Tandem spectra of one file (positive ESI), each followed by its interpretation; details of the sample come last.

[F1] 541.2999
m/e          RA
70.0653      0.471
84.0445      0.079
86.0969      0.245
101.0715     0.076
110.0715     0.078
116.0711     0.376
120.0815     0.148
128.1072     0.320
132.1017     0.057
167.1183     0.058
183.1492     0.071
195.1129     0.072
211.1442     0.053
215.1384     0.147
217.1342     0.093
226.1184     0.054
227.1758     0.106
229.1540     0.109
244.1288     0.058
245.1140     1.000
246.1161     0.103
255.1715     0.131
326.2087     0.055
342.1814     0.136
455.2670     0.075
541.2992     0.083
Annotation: Tentative composition C24H41N6O8+. The call may need more than this one scan. Confidence 0.55. RT = 375 s.
Annotated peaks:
- 541.2992 precursor
- 326.2087 C16H28N3O4+
- 255.1715 C13H23N2O3+
- 244.1288 C10H18N3O4+
- 229.1540 C11H21N2O3+
- 227.1758 C12H23N2O2+
- 226.1184 C10H16N3O3+
- 217.1342 C13H17N2O+
- 215.1384 C10H19N2O3+
- 211.1442 C11H19N2O2+
- 195.1129 C10H15N2O2+
- 167.1183 C9H15N2O+
- 132.1017 C6H14NO2+
- 128.1072 C7H14NO+
- 120.0815 C8H10N+
- 116.0711 C5H10NO2+
- 110.0715 C5H8N3+
- 101.0715 C4H9N2O+
- 86.0969 C5H12N+
- 84.0445 C4H6NO+
- 70.0653 C4H8N+
Structure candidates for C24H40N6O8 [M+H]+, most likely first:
- 0.12 CC(NC(=O)C1CCCN1C(=O)C(CCC(=O)O)NC(=O)C1CCCN1)C(=O)NC(CCCCN)C(=O)O (in silico)
- 0.88 not listed

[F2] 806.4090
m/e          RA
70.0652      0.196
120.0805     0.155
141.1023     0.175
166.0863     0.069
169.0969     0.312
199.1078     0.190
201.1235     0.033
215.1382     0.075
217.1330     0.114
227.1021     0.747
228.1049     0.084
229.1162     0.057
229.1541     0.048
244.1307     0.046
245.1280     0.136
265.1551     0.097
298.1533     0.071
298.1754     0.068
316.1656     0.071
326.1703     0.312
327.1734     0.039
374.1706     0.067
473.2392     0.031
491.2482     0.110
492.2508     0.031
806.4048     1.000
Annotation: Tentatively CC(N)C(=O)N1CCCC1C(=O)NC(Cc1ccccc1)C(=O)N1CCCC1C(=O)NC(CCC(=O)O)C(=O)NC(C(=O)NC(Cc1ccccc1)C(=O)O)C(C)C or a related isomer (C41H55N7O10, [M+H]+). Class: Carboxylic acids and derivatives. Confidence 0.66. RT = 379 s.
Annotated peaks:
- 806.4048 precursor
- 326.1703 C15H24N3O5+
- 316.1656 C17H22N3O3+
- 298.1754 C14H24N3O4+
- 265.1551 C14H21N2O3+
- 245.1280 C14H17N2O2+
- 229.1541 C11H21N2O3+
- 227.1021 C10H15N2O4+
- 217.1330 C13H17N2O+
- 215.1382 C10H19N2O3+
- 201.1235 C9H17N2O3+
- 199.1078 C9H15N2O3+
- 169.0969 C8H13N2O2+
- 166.0863 C9H12NO2+
- 141.1023 C7H13N2O+
- 120.0805 C8H10N+
- 70.0652 C4H8N+
Structure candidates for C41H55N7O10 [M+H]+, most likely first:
- 0.66 CC(N)C(=O)N1CCCC1C(=O)NC(Cc1ccccc1)C(=O)N1CCCC1C(=O)NC(CCC(=O)O)C(=O)NC(C(=O)NC(Cc1ccccc1)C(=O)O)C(C)C
- 0.34 not listed

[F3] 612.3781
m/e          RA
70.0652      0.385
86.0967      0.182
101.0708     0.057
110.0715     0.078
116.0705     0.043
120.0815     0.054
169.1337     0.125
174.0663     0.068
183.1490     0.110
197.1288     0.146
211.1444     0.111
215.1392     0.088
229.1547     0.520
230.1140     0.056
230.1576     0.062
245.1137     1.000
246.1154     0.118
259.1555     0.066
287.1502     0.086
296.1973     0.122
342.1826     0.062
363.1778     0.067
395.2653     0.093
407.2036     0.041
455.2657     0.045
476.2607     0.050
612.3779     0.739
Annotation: Fragments with one fitting formula: 120.0815 C8H10N+, 101.0708 C4H9N2O+, 86.0967 C5H12N+, 70.0652 C4H8N+. Possible markers: 86.0967 (leucine or isoleucine immonium), 70.0652 (proline immonium). No formula scored well. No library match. RT = 391 s

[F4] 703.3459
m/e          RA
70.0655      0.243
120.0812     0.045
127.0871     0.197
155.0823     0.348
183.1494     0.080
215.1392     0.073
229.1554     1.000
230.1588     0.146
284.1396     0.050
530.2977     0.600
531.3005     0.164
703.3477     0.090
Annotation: Ranked ion formulas (unconfirmed): C40H46F3N4O4+ (score 0.84, explains 95%). If right, neutral C40H45F3N4O4, [M+H]+. Under C40H46F3N4O4+: fragment formulas: 229.1554 C11H21N2O3+, 215.1392 C10H19N2O3+, 127.0871 C6H11N2O+, 70.0655 C4H8N+. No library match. RT = 408 s

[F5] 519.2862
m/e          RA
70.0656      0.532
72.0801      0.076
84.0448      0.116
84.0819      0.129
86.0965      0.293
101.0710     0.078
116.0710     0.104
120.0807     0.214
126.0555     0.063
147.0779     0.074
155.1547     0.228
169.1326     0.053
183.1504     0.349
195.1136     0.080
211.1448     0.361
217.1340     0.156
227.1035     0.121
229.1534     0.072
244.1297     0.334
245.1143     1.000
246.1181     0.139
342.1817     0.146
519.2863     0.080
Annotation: Fragments with one fitting formula: 155.1547 C9H19N2+, 126.0555 C6H8NO2+, 120.0807 C8H10N+, 116.0710 C5H10NO2+, 101.0710 C4H9N2O+, 86.0965 C5H12N+, 84.0448 C4H6NO+, 72.0801 C4H10N+, 70.0656 C4H8N+. Possible markers: 120.0807 (phenylalanine immonium), 86.0965 (leucine or isoleucine immonium), 70.0656 (proline immonium). Ranked ion formulas (unconfirmed): C31H39N2O5+ (score 0.19, explains 79%). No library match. RT = 416 s

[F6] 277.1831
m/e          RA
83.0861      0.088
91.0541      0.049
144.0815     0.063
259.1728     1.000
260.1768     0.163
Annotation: Likely formula C14H28O3S ([M+H]+, ion C14H29O3S+). A better scan would help confirm this. Confidence 0.86. RT = 511 s.
Annotated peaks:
- 259.1728 C14H27O2S+ loss of H2O
- 91.0541 C7H7+
- 83.0861 C6H11+
Structure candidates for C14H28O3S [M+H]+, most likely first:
- 0.13 2-dodecylsulfinylacetic acid, CCCCCCCCCCCCS(=O)CC(=O)O
- 0.03 2-(2-hydroxydodecylsulfanyl)acetic acid, CCCCCCCCCCC(O)CSCC(=O)O
- 0.84 not listed

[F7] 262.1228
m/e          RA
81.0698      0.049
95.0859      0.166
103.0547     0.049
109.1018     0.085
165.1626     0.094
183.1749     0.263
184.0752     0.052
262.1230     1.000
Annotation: Neutral losses: C6H6 to 184.0752. Fragments with one fitting formula: 109.1018 C8H13+, 103.0547 C8H7+, 95.0859 C7H11+, 81.0698 C6H9+. No formula scored well. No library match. RT = 514 s

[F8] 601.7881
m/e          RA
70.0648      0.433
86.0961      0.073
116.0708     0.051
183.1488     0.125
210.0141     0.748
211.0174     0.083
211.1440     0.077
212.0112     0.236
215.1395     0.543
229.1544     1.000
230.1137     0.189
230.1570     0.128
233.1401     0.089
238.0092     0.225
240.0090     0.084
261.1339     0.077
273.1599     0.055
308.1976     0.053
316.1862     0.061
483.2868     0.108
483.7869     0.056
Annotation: Fragments with one fitting formula: 116.0708 C5H10NO2+, 86.0961 C5H12N+, 70.0648 C4H8N+. Possible markers: 70.0648 (proline immonium). No formula scored well. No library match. RT = 530 s

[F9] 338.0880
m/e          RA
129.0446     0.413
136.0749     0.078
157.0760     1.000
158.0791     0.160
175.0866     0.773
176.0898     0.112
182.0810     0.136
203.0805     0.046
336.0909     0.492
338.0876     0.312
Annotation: Fragments with one fitting formula: 157.0760 C10H9N2+, 129.0446 C8H5N2+. No formula scored well. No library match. RT = 591 s

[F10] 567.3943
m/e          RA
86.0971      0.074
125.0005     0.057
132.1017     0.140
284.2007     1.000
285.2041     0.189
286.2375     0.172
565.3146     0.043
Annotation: [2M+H]+ of C19H25NO; best candidate, uncertain: 3-methyl-2-[(E)-non-2-enyl]-1H-quinolin-4-one, CCCCCCC=CCc1[nH]c2ccccc2c(=O)c1C. Class: Quinolines and derivatives. Another ion of the same compound would help confirm this. Confidence 0.51. RT = 671 s.
Annotated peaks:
- 284.2007 C19H26NO+
- 132.1017 C6H14NO2+
- 86.0971 C5H12N+

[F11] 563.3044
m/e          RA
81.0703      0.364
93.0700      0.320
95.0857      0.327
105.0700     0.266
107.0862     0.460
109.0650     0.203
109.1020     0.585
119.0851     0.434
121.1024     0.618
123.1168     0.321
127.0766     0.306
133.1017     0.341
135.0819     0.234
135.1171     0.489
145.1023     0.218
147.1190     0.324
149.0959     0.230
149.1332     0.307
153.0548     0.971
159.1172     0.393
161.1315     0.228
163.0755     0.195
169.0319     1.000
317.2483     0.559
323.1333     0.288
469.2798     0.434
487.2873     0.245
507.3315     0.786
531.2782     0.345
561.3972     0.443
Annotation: Neutral losses: CH4O to 531.2782. Ranked ion formulas (unconfirmed): C31H47O7S+ (score 0.56, explains 85%). If right, neutral C31H46O7S, [M+H]+. Under C31H47O7S+: peaks explained: 531.2782 C30H43O6S+, 487.2873 C29H43O4S+, 469.2798 C29H41O3S+, 317.2483 C21H33O2+, 169.0319 C8H9O2S+, 163.0755 C10H11O2+, 159.1172 C12H15+, 153.0548 C8H9O3+, 149.1332 C11H17+, 149.0959 C10H13O+, 135.1171 C10H15+, 133.1017 C10H13+, 123.1168 C9H15+, 119.0851 C9H11+, 109.1020 C8H13+, 109.0650 C7H9O+, 107.0862 C8H11+, 105.0700 C8H9+, 95.0857 C7H11+, 93.0700 C7H9+, 81.0703 C6H9+. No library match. RT = 773 s

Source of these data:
Organism or sample type: Burkholderia
Mass spectrometer: impact
Preparation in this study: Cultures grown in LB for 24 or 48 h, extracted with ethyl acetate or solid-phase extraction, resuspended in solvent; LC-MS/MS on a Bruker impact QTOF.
Medium: LB
Treatment: untreated control
Study: Burkholderia trimethoprim LB
